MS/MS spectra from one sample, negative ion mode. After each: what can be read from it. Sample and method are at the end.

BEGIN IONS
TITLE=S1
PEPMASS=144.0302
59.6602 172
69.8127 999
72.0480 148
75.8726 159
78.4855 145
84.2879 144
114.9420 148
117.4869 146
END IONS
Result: Ion C5H6NO4-, likely [M-H]- of C5H7NO4; structure open. Much of the strong signal is not assigned to this ion.

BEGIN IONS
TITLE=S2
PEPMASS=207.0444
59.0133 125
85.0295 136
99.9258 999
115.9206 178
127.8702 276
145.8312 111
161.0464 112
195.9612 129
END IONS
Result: Reads as inorganic or metal-containing ion.

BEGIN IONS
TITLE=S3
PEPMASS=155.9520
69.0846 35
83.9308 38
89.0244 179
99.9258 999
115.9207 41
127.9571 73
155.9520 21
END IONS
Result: Reads as inorganic or metal-containing ion.

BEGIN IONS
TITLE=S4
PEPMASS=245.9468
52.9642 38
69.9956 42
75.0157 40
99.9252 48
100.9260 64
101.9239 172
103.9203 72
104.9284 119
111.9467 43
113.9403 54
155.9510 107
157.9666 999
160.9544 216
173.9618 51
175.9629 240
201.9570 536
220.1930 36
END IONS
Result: Reads as inorganic or metal-containing ion.

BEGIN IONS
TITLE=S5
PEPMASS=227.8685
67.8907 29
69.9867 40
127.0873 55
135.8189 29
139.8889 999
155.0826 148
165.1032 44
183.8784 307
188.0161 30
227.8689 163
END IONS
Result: Reads as inorganic or metal-containing ion.

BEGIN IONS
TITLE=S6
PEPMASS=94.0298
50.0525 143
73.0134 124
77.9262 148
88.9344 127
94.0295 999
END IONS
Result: Ion C5H4NO-, likely [M-H]- of C5H5NO; structure open.

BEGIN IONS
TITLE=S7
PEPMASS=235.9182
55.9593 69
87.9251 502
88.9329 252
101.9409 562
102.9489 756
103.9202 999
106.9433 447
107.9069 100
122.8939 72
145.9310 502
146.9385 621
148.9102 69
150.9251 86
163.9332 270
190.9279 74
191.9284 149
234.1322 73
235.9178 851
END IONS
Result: Reads as inorganic or metal-containing ion.

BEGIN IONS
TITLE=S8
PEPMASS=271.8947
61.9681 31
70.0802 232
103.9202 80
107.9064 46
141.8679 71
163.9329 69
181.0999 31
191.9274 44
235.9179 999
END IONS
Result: Reads as inorganic or metal-containing ion.

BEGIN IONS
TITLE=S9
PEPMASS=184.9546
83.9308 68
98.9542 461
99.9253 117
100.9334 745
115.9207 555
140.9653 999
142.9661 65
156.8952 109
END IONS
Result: Reads as inorganic or metal-containing ion.

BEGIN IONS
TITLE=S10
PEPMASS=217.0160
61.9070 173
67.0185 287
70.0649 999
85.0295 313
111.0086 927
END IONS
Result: Formula: undetermined. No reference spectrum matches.

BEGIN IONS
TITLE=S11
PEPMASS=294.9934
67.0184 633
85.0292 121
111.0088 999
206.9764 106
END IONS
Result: Best ion formula, uncertain: C14H9Cl2O3-.
Assigned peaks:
  67.0184: C4H3O-
  85.0292: C4H5O2-
  111.0088: C5H3O3-
  206.9764: C11H5Cl2-
Candidates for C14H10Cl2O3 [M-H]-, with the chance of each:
  Fenclofenac, O=C(O)Cc1ccccc1Oc1ccc(Cl)cc1Cl: 0.28
  something else: 0.72

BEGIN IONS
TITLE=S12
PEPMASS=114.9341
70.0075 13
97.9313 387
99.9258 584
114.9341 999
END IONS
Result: Reads as inorganic or metal-containing ion.

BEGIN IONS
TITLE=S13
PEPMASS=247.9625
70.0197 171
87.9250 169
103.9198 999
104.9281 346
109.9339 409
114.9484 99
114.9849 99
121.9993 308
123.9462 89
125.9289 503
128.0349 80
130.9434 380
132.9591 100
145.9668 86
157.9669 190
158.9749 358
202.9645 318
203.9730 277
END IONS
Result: Reads as inorganic or metal-containing ion.

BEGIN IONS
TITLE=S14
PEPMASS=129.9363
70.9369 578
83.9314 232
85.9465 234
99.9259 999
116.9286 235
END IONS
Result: Reads as inorganic or metal-containing ion.

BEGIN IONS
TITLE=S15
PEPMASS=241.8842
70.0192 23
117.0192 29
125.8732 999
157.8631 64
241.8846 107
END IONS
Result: Reads as inorganic or metal-containing ion.

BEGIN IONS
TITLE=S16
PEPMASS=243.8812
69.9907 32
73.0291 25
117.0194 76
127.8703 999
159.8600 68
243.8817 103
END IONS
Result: Reads as inorganic or metal-containing ion.

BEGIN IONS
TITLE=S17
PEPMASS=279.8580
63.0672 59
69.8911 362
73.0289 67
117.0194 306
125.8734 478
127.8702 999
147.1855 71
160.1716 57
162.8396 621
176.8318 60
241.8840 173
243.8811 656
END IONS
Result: Reads as inorganic or metal-containing ion.

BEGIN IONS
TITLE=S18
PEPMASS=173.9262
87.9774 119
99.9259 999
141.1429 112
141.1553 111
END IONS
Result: Reads as inorganic or metal-containing ion.

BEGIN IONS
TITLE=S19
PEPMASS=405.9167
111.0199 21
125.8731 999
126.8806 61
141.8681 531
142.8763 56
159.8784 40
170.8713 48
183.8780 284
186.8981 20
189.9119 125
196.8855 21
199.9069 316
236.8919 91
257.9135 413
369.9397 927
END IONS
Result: Reads as inorganic or metal-containing ion.

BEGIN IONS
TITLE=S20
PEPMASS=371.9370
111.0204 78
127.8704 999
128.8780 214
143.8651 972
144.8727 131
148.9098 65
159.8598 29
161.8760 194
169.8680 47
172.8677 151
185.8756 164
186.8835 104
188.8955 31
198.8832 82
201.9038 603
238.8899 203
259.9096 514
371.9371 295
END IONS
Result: Reads as inorganic or metal-containing ion.

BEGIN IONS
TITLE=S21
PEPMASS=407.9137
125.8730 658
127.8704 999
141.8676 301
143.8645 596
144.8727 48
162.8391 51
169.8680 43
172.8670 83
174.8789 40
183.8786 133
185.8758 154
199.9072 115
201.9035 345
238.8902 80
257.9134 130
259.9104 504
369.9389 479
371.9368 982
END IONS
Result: Reads as inorganic or metal-containing ion.

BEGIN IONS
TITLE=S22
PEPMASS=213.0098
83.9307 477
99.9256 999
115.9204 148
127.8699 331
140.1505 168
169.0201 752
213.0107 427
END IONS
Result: Reads as inorganic or metal-containing ion.

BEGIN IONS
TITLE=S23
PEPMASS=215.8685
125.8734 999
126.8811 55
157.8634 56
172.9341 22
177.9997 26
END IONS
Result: Reads as inorganic or metal-containing ion.

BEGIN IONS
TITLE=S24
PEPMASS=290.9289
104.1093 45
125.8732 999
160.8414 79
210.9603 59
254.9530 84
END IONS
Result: Reads as inorganic or metal-containing ion.

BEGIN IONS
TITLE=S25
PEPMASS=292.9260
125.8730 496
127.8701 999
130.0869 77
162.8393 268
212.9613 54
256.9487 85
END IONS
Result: Reads as inorganic or metal-containing ion.
